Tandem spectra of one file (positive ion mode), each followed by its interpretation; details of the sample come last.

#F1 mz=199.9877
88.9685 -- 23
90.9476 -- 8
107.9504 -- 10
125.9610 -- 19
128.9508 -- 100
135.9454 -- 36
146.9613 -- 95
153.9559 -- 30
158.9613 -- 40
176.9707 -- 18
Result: Reads as inorganic or metal-containing ion. (p = 0.80). RT 32 s.

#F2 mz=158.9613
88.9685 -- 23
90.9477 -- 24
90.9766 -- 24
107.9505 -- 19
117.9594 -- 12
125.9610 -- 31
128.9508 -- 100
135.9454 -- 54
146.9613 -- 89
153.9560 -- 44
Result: Reads as inorganic or metal-containing ion. (p = 0.80). RT 32 s.

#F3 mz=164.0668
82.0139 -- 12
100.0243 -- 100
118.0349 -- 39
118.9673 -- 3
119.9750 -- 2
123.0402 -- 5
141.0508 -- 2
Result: Reads as magnesium adduct ion (MgC6H10N3O+). (p = 0.56). RT 34 s.

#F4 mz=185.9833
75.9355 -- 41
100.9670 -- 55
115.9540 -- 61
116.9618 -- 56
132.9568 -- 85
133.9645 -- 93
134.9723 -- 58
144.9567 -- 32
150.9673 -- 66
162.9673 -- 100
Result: Reads as inorganic or metal-containing ion. (p = 0.80). RT 34 s.

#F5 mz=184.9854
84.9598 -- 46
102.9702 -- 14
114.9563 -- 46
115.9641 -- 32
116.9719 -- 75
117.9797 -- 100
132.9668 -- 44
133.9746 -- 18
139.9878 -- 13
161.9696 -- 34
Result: Reads as inorganic or metal-containing ion. (p = 0.80). RT 35 s.

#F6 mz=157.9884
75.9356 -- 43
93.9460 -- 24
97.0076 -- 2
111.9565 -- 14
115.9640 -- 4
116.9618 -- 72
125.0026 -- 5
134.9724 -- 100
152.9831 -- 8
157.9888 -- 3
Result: Reads as inorganic or metal-containing ion. (p = 0.80). RT 35 s.

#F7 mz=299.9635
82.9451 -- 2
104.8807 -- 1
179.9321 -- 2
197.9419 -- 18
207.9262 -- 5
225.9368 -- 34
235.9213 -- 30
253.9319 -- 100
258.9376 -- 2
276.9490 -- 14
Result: Reads as inorganic or metal-containing ion. (p = 0.80). RT 35 s.

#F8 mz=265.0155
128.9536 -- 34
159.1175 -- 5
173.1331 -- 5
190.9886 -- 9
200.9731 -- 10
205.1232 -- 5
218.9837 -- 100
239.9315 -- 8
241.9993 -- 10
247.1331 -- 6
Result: Reads as inorganic or metal-containing ion. (p = 0.80). RT 36 s.

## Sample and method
Source given for the study: environmental samples
MS platform: Q Exactive
Preparation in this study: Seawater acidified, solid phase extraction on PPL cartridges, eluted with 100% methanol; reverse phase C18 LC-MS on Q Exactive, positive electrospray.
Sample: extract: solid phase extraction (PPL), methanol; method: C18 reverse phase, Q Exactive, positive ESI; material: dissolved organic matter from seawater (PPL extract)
Dataset: Lab ETNP 2017 and 2018
